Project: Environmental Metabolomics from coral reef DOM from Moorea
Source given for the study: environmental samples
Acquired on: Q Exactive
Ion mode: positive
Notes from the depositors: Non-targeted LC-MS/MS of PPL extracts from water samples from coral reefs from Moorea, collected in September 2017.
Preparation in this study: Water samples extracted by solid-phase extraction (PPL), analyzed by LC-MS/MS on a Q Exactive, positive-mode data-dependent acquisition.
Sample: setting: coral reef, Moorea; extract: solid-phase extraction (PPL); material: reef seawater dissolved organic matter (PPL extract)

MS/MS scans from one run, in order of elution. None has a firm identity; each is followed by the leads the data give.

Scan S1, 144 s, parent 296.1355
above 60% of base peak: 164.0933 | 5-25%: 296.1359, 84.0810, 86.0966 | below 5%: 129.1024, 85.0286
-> Tentatively N6,N6-Dimethyladenosine, CN(C)c1ncnc2c1ncn2C1OC(CO)C(O)C1O (C12H17N5O4, [M+H]+). Likely class: Purine nucleosides.
Peak formulas, by exact mass: 84.0810 C5H10N+; 86.0966 C5H12N+; 129.1024 C6H13N2O+; 164.0933 C7H10N5+; 296.1359 C12H18N5O4+ (precursor)
Structure candidates for C12H17N5O4 [M+H]+, most likely first: N6,N6-Dimethyladenosine, CN(C)c1ncnc2c1ncn2C1OC(CO)C(O)C1O 57%; something else 43%

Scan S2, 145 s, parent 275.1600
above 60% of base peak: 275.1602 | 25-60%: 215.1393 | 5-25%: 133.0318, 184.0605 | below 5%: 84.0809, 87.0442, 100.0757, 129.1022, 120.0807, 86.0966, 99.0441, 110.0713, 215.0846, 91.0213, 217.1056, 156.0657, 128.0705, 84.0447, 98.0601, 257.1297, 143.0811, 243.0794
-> Tentative composition C12H23N2O5+. This ion alone may not settle the call.
Peak formulas, by exact mass: 84.0809 C5H10N+; 86.0966 C5H12N+; 87.0442 C4H7O2+; 99.0441 C5H7O2+; 100.0757 C5H10NO+; 120.0807 C8H10N+; 129.1022 C6H13N2O+; 215.1393 C10H19N2O3+ (C2H4O2 lost); 275.1602 C12H23N2O5+ (precursor)

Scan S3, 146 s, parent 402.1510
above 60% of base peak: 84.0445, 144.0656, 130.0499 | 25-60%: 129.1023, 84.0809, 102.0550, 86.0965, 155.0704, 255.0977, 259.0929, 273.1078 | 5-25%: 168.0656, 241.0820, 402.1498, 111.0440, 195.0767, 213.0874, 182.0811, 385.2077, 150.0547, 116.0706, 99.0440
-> The ion is C16H24N3O9+. This scan alone may not settle the call.
Peak formulas, by exact mass: 84.0445 C4H6NO+; 84.0809 C5H10N+; 86.0965 C5H12N+; 99.0440 C5H7O2+; 102.0550 C4H8NO2+; 111.0440 C6H7O2+; 116.0706 C5H10NO2+; 129.1023 C6H13N2O+; 130.0499 C5H8NO3+; 144.0656 C6H10NO3+; 150.0547 C8H8NO2+; 155.0704 C8H11O3+; 168.0656 C8H10NO3+; 182.0811 C9H12NO3+; 195.0767 C9H11N2O3+; 213.0874 C9H13N2O4+; 241.0820 C10H13N2O5+; 255.0977 C11H15N2O5+; 259.0929 C10H15N2O6+; 273.1078 C11H17N2O6+; 402.1498 C16H24N3O9+ (precursor)

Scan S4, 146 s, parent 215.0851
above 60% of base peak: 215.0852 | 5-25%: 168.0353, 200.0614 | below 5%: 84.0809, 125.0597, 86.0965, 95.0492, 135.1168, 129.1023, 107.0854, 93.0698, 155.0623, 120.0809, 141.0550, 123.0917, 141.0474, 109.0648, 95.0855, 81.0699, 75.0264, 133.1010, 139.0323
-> Low-mass fragments fit 135.1168 C10H15+, 129.1023 C6H13N2O+, 125.0597 C7H9O2+, 120.0809 C8H10N+, 107.0854 C8H11+, 95.0492 C6H7O+, 93.0698 C7H9+, 86.0965 C5H12N+, 84.0809 C5H10N+. Candidate ion formulas, none certain: C9H15N2O2S+, score 0.22.

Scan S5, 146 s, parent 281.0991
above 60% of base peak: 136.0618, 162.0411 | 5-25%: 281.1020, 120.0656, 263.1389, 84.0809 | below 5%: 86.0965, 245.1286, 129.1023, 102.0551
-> Tentatively 3-hydroxy-2-(7H-purin-6-ylcarbamoylamino)butanoic acid, CC(O)C(NC(=O)Nc1ncnc2nc[nH]c12)C(=O)O (C10H12N6O4, [M+H]+).
Peak formulas, by exact mass: 84.0809 C5H10N+; 120.0656 C4H10NO3+; 136.0618 C5H6N5+; 162.0411 C6H4N5O+; 281.1020 C10H13N6O4+ (precursor)
Structure candidates for C10H12N6O4 [M+H]+, most likely first: 3-hydroxy-2-(7H-purin-6-ylcarbamoylamino)butanoic acid, CC(O)C(NC(=O)Nc1ncnc2nc[nH]c12)C(=O)O 65%; something else 35%

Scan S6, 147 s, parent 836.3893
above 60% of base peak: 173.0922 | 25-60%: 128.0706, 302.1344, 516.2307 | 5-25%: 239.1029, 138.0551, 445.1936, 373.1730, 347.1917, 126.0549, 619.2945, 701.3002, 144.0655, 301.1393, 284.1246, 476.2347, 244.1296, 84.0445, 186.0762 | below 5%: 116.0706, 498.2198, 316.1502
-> Likely formula C34H57N7O17 ([M+H]+, ion C34H58N7O17+).
Peak formulas, by exact mass: 84.0445 C4H6NO+; 116.0706 C5H10NO2+; 126.0549 C6H8NO2+; 128.0706 C6H10NO2+; 138.0551 C7H8NO2+; 144.0655 C6H10NO3+; 173.0922 C7H13N2O3+; 186.0762 C8H12NO4+; 239.1029 C11H15N2O4+; 301.1393 C13H21N2O6+; 302.1344 C12H20N3O6+; 316.1502 C13H22N3O6+; 347.1917 C14H27N4O6+; 445.1936 C18H29N4O9+

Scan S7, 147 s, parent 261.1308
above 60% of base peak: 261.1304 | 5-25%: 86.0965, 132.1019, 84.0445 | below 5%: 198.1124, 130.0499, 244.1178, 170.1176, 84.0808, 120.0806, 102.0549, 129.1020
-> Low-mass fragments fit 132.1019 C6H14NO2+, 86.0965 C5H12N+, 84.0445 C4H6NO+.

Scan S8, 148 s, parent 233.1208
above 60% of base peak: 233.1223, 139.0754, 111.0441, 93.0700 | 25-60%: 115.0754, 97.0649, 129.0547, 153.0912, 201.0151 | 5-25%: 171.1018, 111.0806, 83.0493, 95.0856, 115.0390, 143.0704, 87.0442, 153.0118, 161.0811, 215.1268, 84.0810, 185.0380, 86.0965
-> Low-mass fragments fit 171.1018 C9H15O3+, 143.0704 C7H11O3+, 129.0547 C6H9O3+, 115.0754 C6H11O2+, 115.0390 C5H7O3+, 111.0806 C7H11O+, 97.0649 C6H9O+, 95.0856 C7H11+, 87.0442 C4H7O2+, 83.0493 C5H7O+.
